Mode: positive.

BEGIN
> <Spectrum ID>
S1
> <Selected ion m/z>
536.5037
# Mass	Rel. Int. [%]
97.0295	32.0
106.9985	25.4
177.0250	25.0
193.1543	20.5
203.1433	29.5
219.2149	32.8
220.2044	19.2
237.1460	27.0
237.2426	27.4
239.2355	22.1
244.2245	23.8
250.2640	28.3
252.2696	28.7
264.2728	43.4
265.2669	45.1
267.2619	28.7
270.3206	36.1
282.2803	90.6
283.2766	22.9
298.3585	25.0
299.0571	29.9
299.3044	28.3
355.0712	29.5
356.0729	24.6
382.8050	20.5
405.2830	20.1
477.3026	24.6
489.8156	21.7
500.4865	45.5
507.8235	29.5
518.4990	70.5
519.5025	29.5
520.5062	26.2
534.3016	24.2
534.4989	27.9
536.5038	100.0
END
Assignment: C34H66NO3+; most likely C34H65NO3 as [M+H]+. No structure assigned. Some main peaks are unassigned, so the spectrum may be mixed. Elutes at 9.6 min.

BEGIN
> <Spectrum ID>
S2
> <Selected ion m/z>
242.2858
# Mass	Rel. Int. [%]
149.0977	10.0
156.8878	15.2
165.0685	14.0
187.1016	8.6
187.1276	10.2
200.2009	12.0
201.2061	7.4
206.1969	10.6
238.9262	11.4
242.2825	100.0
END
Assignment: Best ion formula, uncertain: C16H36N+. This scan alone may not settle the call. Elutes at 9.9 min.

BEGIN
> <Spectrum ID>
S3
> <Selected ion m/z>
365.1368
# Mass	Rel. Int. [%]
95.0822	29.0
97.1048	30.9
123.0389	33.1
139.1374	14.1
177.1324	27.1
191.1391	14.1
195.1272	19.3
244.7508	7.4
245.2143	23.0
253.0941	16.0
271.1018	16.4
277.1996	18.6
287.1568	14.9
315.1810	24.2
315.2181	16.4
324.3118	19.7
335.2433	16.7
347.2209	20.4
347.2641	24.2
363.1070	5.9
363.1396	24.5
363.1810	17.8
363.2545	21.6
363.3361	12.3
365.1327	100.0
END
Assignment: Best ion formula, uncertain: C20H22NaO5+. Another ion of the same compound would help confirm this. Some main peaks are unassigned, so the spectrum may be mixed. Elutes at 9.6 min.

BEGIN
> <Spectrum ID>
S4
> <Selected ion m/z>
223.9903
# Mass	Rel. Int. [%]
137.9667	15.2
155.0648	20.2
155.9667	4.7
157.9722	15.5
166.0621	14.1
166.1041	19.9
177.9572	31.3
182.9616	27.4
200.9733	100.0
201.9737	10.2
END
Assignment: Likely inorganic or metal-containing ion. This scan alone may not settle the call. Elutes at 9.9 min.

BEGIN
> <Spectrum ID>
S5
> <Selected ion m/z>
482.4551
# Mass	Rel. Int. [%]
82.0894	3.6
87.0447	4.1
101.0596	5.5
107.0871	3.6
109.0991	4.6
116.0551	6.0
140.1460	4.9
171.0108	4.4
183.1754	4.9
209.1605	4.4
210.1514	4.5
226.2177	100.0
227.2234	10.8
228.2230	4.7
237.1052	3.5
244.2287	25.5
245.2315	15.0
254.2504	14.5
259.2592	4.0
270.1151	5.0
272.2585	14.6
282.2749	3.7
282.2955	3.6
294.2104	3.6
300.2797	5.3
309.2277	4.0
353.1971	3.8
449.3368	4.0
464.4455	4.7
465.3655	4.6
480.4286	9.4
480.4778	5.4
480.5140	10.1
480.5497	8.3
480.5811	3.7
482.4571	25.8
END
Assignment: C30H60NO3+; most likely C30H59NO3 as [M+H]+. No structure assigned. Class: Fatty Acyls. This scan alone may not settle the call. Elutes at 9.7 min.
Annotated peaks: 482.4571 C30H60NO3+ (precursor); 464.4455 C30H58NO2+ loss of H2O; 272.2585 C16H34NO2+; 244.2287 C14H30NO2+; 226.2177 C14H28NO+; 183.1754 C12H23O+; 101.0596 C5H9O2+; 87.0447 C4H7O2+

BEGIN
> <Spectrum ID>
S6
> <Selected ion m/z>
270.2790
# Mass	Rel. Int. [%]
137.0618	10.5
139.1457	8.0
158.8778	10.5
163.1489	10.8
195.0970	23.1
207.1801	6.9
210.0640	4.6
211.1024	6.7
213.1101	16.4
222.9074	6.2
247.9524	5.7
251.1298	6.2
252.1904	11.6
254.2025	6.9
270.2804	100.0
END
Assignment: Best ion formula, uncertain: C17H36NO+. This scan alone may not settle the call. Elutes at 9.5 min.

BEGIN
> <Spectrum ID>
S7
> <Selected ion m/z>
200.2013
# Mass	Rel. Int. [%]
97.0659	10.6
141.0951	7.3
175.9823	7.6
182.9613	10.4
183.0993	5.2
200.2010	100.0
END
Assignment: Best ion formula, uncertain: C12H26NO+. Elutes at 9.5 min.

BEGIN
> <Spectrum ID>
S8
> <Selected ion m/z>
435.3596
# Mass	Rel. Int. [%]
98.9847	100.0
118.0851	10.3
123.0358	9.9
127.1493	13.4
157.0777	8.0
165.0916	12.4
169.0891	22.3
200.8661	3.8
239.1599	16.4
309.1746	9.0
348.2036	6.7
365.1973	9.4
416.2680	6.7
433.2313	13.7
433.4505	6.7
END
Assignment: C24H52O4P+; most likely C24H51O4P as [M+H]+. No structure assigned. Class: Organic phosphoric acids and derivatives. Elutes at 9.9 min.
Annotated peaks: 98.9847 H4O4P+
Ranked candidates for C24H51O4P [M+H]+: Tris(2-ethylhexyl)phosphate, CCCCC(CC)COP(=O)(OCC(CC)CCCC)OCC(CC)CCCC: 0.43; none of these: 0.57

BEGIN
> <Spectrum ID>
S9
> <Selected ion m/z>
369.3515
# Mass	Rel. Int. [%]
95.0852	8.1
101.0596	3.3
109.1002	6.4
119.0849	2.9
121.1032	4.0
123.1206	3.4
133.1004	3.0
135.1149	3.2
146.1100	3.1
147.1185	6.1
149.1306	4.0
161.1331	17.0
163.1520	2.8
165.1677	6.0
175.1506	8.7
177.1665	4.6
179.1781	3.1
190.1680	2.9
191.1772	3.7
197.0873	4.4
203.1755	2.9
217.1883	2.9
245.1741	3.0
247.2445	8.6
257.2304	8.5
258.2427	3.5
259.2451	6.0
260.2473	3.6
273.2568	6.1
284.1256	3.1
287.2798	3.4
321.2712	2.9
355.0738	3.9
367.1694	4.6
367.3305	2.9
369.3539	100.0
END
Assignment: [M+H-H2O]+ of C27H46O; a weak lead is Cholesterol, CC(C)CCCC(C)C1CCC2C3CC=C4CC(O)CCC4(C)C3CCC12C or something close to it. Elutes at 9.6 min.

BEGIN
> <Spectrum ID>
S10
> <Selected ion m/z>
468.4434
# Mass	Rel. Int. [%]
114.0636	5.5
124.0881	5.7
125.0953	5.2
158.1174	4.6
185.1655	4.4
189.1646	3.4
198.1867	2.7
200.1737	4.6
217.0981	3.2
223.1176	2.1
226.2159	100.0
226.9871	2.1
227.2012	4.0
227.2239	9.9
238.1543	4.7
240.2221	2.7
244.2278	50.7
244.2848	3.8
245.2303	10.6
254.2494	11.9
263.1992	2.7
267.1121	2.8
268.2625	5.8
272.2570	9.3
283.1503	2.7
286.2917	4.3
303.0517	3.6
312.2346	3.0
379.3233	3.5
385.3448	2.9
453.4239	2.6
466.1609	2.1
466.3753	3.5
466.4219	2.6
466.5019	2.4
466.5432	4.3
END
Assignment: Best ion formula, uncertain: C29H58NO3+. This scan alone may not settle the call. Elutes at 9.4 min.
Annotated peaks: 272.2570 C16H34NO2+; 268.2625 C17H34NO+; 254.2494 C16H32NO+; 244.2278 C14H30NO2+; 227.2012 C14H27O2+; 226.2159 C14H28NO+; 158.1174 C8H16NO2+; 125.0953 C8H13O+

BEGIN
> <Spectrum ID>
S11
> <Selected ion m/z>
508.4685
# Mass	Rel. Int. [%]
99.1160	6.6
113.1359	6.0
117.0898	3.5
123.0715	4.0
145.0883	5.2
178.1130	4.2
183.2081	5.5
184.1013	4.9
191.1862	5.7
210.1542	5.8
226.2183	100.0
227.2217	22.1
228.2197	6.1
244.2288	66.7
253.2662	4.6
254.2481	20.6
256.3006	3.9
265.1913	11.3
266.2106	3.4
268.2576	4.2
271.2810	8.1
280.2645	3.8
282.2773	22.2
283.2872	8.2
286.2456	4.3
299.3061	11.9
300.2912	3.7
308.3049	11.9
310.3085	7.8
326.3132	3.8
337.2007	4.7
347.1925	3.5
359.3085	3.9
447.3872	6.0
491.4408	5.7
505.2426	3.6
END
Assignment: Best ion formula, uncertain: C32H62NO3+. This scan alone may not settle the call. Elutes at 9.7 min.

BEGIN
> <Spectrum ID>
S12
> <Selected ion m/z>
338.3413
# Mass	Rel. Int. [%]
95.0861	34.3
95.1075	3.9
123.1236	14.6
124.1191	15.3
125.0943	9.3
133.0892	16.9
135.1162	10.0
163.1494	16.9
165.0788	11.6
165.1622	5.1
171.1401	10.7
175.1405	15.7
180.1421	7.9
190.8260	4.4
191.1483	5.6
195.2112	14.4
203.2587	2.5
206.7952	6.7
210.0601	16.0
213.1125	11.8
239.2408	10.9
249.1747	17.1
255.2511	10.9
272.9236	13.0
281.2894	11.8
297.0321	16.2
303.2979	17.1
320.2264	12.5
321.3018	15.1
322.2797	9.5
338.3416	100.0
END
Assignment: Best ion formula, uncertain: C22H44NO+. Elutes at 9.8 min.

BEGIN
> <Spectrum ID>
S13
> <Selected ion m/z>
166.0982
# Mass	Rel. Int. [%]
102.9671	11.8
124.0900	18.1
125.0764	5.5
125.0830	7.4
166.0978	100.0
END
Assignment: Best ion formula, uncertain: C8H12N3O+. This scan alone may not settle the call. Elutes at 9.9 min.

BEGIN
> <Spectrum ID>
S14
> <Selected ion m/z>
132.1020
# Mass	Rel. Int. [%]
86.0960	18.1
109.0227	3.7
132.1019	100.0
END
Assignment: C6H14NO2+; most likely C6H13NO2 as [M+H]+. No structure assigned. Elutes at 9.6 min.
Annotated peaks: 132.1019 C6H14NO2+ (precursor); 86.0960 C5H12N+ loss of CH2O2

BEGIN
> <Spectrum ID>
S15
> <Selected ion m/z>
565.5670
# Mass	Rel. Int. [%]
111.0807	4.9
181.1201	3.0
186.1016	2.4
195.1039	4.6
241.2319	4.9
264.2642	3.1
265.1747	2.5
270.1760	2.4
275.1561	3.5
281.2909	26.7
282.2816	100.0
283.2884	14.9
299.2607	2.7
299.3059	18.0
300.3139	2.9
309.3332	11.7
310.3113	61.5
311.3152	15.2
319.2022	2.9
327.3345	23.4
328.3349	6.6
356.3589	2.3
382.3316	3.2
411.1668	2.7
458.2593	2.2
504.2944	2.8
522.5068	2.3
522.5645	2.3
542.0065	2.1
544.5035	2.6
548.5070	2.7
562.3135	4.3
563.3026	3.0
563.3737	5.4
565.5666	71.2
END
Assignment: The ion is C36H73N2O2+. Elutes at 9.7 min.

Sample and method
Organism or sample type: Homo sapiens
Mass spectrometer: maXis
Preparation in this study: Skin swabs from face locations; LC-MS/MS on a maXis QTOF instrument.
Sample metadata: time: day 1, 4 hours after first use; material: facial skin swab; treatment: Colgate facial cleanser
Study: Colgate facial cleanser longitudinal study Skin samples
